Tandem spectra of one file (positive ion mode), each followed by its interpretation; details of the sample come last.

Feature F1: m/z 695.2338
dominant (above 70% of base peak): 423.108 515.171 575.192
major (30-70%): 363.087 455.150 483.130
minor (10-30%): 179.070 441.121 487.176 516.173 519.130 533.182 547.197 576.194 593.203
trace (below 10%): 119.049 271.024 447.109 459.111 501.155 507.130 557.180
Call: No annotation. tR 6.8 min.

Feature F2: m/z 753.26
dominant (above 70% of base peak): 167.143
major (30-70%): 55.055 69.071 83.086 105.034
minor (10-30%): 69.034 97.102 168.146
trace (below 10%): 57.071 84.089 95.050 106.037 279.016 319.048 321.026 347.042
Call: Low-mass fragments fit 167.143 C11H19O+, 97.102 C7H13+, 83.086 C6H11+, 69.034 C4H5O+. tR 6.9 min.

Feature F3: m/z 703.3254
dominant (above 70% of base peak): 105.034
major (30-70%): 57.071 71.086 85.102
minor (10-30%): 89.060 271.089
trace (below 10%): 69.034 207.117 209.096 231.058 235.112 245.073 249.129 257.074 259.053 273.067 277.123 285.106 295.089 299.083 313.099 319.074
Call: Low-mass fragments fit 89.060 C4H9O2+, 85.102 C6H13+, 71.086 C5H11+. tR 6.9 min.

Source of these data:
Organism or sample type: Euphorbiaceae
Mass spectrometer: Q-Exactive Plus
Preparation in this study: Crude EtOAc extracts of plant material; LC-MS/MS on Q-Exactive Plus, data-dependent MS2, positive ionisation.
Setting: New Caledonia
Method: Q-Exactive Plus, ddMS2, positive mode
Extract: ethyl acetate
Material: plant crude extract
Project: New Caledonian Euphorbiaceae part2
